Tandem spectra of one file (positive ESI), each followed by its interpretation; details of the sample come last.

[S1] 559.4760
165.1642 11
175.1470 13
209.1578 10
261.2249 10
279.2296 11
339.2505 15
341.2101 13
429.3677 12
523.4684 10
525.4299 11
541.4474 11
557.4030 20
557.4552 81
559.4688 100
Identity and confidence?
Ion formula probably C36H63O4+. This scan alone may not settle the call. It comes off at 5.6 min.

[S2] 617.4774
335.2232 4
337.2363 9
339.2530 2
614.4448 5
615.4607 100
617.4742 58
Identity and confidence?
Ion C36H66NaO6+, likely [M+Na]+ of C36H66O6; structure open. It comes off at 5.7 min.

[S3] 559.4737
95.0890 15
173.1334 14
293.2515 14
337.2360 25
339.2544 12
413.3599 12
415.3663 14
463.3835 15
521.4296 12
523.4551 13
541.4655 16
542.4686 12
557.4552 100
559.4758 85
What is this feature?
Ion formula probably C36H63O4+. It comes off at 5.7 min.

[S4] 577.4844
109.0999 22 C8H13+
149.1311 24 C11H17+
203.1319 25
279.2318 100 C18H31O2+
280.2342 22
403.3607 24 C27H47O2+ (loss of C9H18O3)
435.3531 24
461.3599 67 C29H49O4+ (loss of C7H16O)
557.4537 81
558.4581 54
559.4779 98 C36H63O4+ (loss of H2O)
560.4790 60
575.4669 80
577.4769 71 C36H65O5+ precursor
Which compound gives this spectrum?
Ion formula probably C36H65O5+. It comes off at 5.7 min.

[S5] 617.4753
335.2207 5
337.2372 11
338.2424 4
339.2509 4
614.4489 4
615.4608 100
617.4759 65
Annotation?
Ion C36H66NaO6+, likely [M+Na]+ of C36H66O6; structure open. It comes off at 5.7 min.

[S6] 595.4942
139.1137 31 C9H15O+
277.2198 24
279.2343 100 C18H31O2+
391.3602 55 C26H47O2+
403.3611 39 C27H47O2+ (loss of C9H20O4)
435.3533 28
557.4628 58
559.4753 64 C36H63O4+ (loss of 2 H2O)
560.4821 26
575.4680 63
577.4858 54 C36H65O5+ (loss of H2O)
578.4880 31
592.4657 34
593.4760 41
Best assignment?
Ion C36H67O6+, likely [M+H]+ of C36H66O6; structure open. It comes off at 5.7 min.

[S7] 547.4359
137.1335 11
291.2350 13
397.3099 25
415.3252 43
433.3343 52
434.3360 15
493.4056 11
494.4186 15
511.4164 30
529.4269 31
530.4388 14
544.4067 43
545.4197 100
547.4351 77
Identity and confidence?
Ion formula probably C34H59O5+. This scan alone may not settle the call. It comes off at 5.7 min.

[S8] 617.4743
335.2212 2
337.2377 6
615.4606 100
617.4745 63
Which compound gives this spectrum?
Ion C36H66NaO6+, likely [M+Na]+ of C36H66O6; structure open. It comes off at 5.7 min.

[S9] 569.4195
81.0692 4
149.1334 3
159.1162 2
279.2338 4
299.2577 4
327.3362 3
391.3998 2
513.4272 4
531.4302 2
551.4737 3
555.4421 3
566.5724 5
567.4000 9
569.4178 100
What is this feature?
Ion formula probably C34H58NaO5+. This ion alone may not settle the call. It comes off at 5.7 min.

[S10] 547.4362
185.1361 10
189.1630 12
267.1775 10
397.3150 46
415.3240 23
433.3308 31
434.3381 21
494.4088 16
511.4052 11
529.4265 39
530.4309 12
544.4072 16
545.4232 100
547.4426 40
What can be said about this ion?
Ion formula probably C34H59O5+. This scan alone may not settle the call. It comes off at 5.7 min.

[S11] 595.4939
279.2329 97 C18H31O2+
391.3597 40 C26H47O2+
403.3596 54 C27H47O2+ (loss of C9H20O4)
405.3726 29 C27H49O2+ (loss of C9H18O4)
435.3489 39 C27H47O4+ (loss of C9H20O2)
557.4543 47
559.4734 81 C36H63O4+ (loss of 2 H2O)
560.4729 25
575.4649 92
576.4705 44
577.4843 100 C36H65O5+ (loss of H2O)
578.4850 34
592.4636 52
593.4751 88
Annotation?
Ion formula probably C36H67O6+. This scan alone may not settle the call. It comes off at 5.7 min.

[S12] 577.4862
185.1182 22 C10H17O3+
265.2188 22 C17H29O2+
279.2320 34 C18H31O2+
280.2406 22
461.3669 32 C29H49O4+ (loss of C7H16O)
523.4579 33
557.4609 100
558.4696 22
559.4718 88 C36H63O4+ (loss of H2O)
560.4798 41
561.4794 22
575.4314 40
575.4692 59
577.4826 68 C36H65O5+ precursor
What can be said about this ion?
Ion formula probably C36H65O5+. It comes off at 5.7 min.

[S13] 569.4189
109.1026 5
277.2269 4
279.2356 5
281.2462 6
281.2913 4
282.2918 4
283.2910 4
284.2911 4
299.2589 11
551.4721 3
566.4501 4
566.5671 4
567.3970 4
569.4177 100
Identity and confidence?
Ion formula probably C34H58NaO5+. This ion alone may not settle the call. It comes off at 5.7 min.

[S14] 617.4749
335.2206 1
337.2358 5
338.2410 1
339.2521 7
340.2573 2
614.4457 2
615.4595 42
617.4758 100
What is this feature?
Ion C36H66NaO6+, likely [M+Na]+ of C36H66O6; structure open. It comes off at 5.7 min.

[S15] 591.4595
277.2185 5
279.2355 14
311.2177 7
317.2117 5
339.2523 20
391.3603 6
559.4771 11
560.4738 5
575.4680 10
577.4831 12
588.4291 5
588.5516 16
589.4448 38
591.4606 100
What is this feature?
Unknown. It comes off at 5.7 min.

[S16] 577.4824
279.2351 57 C18H31O2+
389.3457 25 C26H45O2+ (loss of C10H20O3)
403.3619 40 C27H47O2+ (loss of C9H18O3)
447.3477 32 C28H47O4+ (loss of C8H18O)
449.3682 22
461.3665 34 C29H49O4+ (loss of C7H16O)
523.4396 24 C32H59O5+ (loss of C4H6)
557.4566 74
558.4543 21
559.4713 100 C36H63O4+ (loss of H2O)
560.4753 48
574.4545 29
575.4294 67
577.4788 64 C36H65O5+ precursor
What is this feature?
Ion formula probably C36H65O5+. It comes off at 5.7 min.

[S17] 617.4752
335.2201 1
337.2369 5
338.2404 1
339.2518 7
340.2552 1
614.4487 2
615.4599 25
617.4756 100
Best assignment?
Ion C36H66NaO6+, likely [M+Na]+ of C36H66O6; structure open. It comes off at 5.7 min.

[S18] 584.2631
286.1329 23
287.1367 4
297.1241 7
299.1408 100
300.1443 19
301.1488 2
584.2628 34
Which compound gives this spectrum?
Ranked ion formulas (unconfirmed): C35H38NO7+ (100% of fragment height). It comes off at 5.7 min.

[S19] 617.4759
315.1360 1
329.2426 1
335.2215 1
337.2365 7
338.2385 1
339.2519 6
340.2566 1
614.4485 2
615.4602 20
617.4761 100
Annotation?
Ion C36H66NaO6+, likely [M+Na]+ of C36H66O6; structure open. It comes off at 5.7 min.

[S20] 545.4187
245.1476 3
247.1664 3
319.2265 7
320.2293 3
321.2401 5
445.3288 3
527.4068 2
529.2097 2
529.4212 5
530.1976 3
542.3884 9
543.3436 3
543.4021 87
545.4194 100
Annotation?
Ranked ion formulas (unconfirmed): C29H57N2O7+ (85% of fragment height). It comes off at 5.7 min.

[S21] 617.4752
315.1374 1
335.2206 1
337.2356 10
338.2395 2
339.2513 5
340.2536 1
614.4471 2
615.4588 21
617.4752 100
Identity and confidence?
Ion C36H66NaO6+, likely [M+Na]+ of C36H66O6; structure open. It comes off at 5.8 min.

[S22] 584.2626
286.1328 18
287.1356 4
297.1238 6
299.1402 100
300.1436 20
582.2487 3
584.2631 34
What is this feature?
Ranked ion formulas (unconfirmed): C35H38NO7+ (96% of fragment height). It comes off at 5.8 min.

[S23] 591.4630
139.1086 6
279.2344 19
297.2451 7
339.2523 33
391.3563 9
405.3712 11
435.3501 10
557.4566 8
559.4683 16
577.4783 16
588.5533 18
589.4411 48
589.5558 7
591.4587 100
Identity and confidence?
Ranked ion formulas (unconfirmed): C36H63O6+ (66% of fragment height). The first would be C36H62O6 as [M+H]+. Under C36H63O6+: fragment formulas: 435.3501 C27H47O4+, 405.3712 C27H49O2+, 391.3563 C26H47O2+, 339.2523 C20H35O4+, 297.2451 C18H33O3+, 279.2344 C18H31O2+. It comes off at 5.8 min.

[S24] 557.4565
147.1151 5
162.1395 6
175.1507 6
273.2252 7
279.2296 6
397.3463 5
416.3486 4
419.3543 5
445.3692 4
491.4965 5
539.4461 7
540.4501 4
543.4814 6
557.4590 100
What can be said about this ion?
Ion formula probably C36H61O4+. It comes off at 5.8 min.

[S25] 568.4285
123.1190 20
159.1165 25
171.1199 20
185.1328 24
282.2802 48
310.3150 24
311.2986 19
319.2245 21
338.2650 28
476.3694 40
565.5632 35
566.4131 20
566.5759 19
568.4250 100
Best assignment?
Unassigned. It comes off at 5.8 min.

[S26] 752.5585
135.0815 14 C9H11O+
143.0719 10 C7H11O3+
184.0756 27
307.3044 32
361.2761 100 C23H37O3+
364.2988 10
392.2925 17
393.2993 18 C24H41O4+
471.0930 14
491.1185 11
523.9694 9
611.5447 26 C41H71O3+ (loss of C2H8NO4P)
633.4542 9
734.5659 9
Best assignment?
Ion formula probably C43H79NO7P+. Likely class: Glycerophospholipids. It comes off at 5.8 min.

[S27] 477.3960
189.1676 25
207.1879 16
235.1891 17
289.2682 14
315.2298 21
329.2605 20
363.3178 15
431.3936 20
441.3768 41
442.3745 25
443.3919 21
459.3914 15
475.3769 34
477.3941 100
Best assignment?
Ion formula probably C30H53O4+. It comes off at 5.8 min.

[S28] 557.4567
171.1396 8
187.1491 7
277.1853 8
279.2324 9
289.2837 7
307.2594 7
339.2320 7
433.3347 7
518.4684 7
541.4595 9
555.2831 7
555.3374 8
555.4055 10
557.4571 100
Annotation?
Ion formula probably C36H61O4+. This scan alone may not settle the call. It comes off at 5.8 min.

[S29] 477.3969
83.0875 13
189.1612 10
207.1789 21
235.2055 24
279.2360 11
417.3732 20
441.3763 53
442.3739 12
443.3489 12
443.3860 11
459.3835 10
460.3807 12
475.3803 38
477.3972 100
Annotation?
Ion formula probably C30H53O4+. It comes off at 5.8 min.

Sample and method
Organism or sample type: Homo sapiens
Acquired on: maXis
Study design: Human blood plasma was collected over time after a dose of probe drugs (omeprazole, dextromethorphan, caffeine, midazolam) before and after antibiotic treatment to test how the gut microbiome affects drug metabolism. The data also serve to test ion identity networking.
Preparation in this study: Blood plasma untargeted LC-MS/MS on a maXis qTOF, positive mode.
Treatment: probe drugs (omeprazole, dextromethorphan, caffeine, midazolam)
Method: LC-MS/MS positive mode maXis
Clinical group: before antibiotics
Time: 240 min after dosing
Material: blood plasma
Study: INN - Drug Metabolism Blood
